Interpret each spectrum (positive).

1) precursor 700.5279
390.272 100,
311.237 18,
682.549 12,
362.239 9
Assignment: Ion formula C39H75NO7P+; adduct and structure open. This scan alone may not settle the call. Retention 3318 s.

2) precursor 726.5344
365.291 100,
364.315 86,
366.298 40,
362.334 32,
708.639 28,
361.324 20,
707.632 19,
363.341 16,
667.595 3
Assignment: Tentative composition C41H75NO7P+. What was isolated is the M+2 isotope of that ion. Retention 3320 s.

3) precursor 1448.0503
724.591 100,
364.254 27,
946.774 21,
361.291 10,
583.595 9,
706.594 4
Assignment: Ion formula C82H149N2O14P2+; adduct and structure open. Another ion of the same compound would help confirm this. Some main peaks are unassigned, so the spectrum may be mixed. Retention 3324 s.

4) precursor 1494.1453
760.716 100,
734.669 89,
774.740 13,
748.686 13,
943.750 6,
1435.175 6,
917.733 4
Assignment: Tentative composition C80H164N2NaO16P2+. Another ion of the same compound would help confirm this. Some main peaks are unassigned, so the spectrum may be mixed. Retention 3324 s.

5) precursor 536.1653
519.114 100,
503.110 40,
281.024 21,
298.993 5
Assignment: Likely siloxane background ion. This scan alone may not settle the call. Retention 3326 s.

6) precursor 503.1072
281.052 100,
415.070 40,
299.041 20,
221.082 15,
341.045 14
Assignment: Likely siloxane background ion. Retention 3333 s.

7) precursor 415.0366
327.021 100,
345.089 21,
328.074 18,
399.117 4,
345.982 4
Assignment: Likely inorganic or metal-containing ion. This scan alone may not settle the call. Retention 3334 s.

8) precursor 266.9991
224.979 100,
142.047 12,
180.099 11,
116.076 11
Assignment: Likely inorganic or metal-containing ion. This scan alone may not settle the call. Retention 3335 s.

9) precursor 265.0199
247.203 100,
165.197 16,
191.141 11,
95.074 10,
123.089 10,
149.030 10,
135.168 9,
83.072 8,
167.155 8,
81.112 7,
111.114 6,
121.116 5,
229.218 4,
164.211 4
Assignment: Likely inorganic or metal-containing ion. This scan alone may not settle the call. Retention 3336 s.

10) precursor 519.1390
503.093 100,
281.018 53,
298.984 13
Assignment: Likely siloxane background ion. This scan alone may not settle the call. Retention 3336 s.

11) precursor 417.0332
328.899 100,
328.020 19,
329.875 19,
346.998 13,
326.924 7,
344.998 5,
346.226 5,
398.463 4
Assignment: Likely inorganic or metal-containing ion. This scan alone may not settle the call. Retention 3338 s.

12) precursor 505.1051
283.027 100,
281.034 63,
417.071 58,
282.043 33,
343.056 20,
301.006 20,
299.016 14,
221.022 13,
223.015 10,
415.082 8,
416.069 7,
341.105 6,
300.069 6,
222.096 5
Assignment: Likely siloxane background ion. This scan alone may not settle the call. Retention 3339 s.

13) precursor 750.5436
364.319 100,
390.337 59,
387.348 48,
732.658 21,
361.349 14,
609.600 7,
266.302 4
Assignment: Tentative composition C43H77NO7P+. This scan alone may not settle the call. Retention 3341 s.

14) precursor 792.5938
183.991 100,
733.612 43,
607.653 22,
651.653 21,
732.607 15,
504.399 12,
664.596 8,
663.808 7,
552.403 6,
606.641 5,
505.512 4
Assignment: Tentative composition C46H83NO7P+. This scan alone may not settle the call. Retention 3350 s.

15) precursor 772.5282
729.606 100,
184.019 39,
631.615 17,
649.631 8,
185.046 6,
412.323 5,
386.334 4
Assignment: Tentative composition C45H75NO7P+. Some main peaks are unassigned, so the spectrum may be mixed. Retention 3352 s.

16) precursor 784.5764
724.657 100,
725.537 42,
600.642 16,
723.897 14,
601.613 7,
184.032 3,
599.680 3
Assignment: Tentative composition C42H82NNaO8P+. What was isolated is the M+2 isotope of that ion. Retention 3356 s.

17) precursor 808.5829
146.982 100 "C2H5NaO4P+",
625.518 97,
603.536 51,
184.074 38,
749.510 27 "C41H75NaO8P+ loss of C3H9N",
808.585 10 "precursor",
467.255 8 "C23H41NaO6P+",
265.253 5 "C18H33O+"
Assignment: A weak lead: PC 36:2, C44H84NO8P, [M+Na]+. This scan alone may not settle the call. Retention 3364 s.

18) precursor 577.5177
265.217 100 "C17H29O2+",
239.166 43,
247.202 20,
321.272 19,
503.541 14,
221.158 8,
137.021 7,
134.998 7,
149.002 7,
151.073 6,
165.075 6,
559.586 6,
266.248 5,
163.068 5
Assignment: Tentative composition C37H69O4+. This scan alone may not settle the call. Retention 3367 s.

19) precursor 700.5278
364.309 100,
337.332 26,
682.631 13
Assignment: Ion formula C39H75NO7P+; adduct and structure open. This scan alone may not settle the call. Retention 3376 s.

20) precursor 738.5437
378.317 100 "C27H40N+",
361.300 27,
720.639 14
Assignment: Ion formula C42H77NO7P+; adduct and structure open. Class: Glycerophospholipids. This scan alone may not settle the call. Retention 3386 s.

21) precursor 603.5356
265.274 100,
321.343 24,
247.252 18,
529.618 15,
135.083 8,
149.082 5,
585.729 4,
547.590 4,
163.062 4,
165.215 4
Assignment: Ion formula C39H71O4+; adduct and structure open. This scan alone may not settle the call. Some main peaks are unassigned, so the spectrum may be mixed. Retention 3391 s.

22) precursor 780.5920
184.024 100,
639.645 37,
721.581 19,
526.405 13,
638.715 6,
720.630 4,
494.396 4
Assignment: Tentative composition C45H83NO7P+. This scan alone may not settle the call. Retention 3397 s.

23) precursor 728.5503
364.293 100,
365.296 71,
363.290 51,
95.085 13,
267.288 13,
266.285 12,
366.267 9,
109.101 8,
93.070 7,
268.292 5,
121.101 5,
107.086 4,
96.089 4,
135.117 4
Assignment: Low-mass fragments fit 121.101 C9H13+, 109.101 C8H13+, 95.085 C7H11+, 93.070 C7H9+. Retention 3399 s.

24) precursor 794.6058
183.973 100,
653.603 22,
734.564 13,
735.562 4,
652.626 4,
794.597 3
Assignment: Tentative composition C46H85NO7P+. This scan alone may not settle the call. Some main peaks are unassigned, so the spectrum may be mixed. Retention 3402 s.

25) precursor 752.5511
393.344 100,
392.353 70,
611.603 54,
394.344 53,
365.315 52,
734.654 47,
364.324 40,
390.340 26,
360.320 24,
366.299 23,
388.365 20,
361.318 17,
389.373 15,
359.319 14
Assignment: Tentative composition C43H77NO7P+. What was isolated is the M+2 isotope of that ion. Retention 3403 s.

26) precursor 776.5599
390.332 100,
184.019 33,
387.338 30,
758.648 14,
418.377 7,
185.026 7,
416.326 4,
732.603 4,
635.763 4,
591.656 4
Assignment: Tentative composition C45H79NO7P+. This scan alone may not settle the call. Retention 3424 s.

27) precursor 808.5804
625.518 100,
184.074 79,
146.982 58 "C2H5NaO4P+",
749.510 53 "C41H75NaO8P+ loss of C3H9N",
603.536 34,
808.587 31 "precursor"
Assignment: Tentative composition C44H84NNaO8P+. Retention 3429 s.

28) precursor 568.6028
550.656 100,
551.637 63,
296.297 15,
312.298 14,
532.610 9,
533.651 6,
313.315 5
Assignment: Ion formula C37H78NO2+; adduct and structure open. This scan alone may not settle the call. Retention 3431 s.

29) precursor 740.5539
681.484 100 "C37H71NaO7P+ loss of C3H9N",
146.982 37 "C2H5NaO4P+",
740.558 31 "precursor",
535.509 19 "C35H67O3+",
279.269 12 "C19H35O+",
557.492 9,
362.278 4
Assignment: Ion C40H80NNaO7P+, likely [M+Na]+ of C40H80NO7P; structure open. Retention 3434 s.

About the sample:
Source: Homo sapiens
Instrument: LTQ Orbitrap Velos
Preparation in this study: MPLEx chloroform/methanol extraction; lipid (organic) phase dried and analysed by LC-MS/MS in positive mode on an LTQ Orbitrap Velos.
Sample metadata: treatment: MERS-CoV delta16 mutant infection; time: 24 hours; material: Calu-3 2B4 cells; method: lipidomics, positive mode
Project: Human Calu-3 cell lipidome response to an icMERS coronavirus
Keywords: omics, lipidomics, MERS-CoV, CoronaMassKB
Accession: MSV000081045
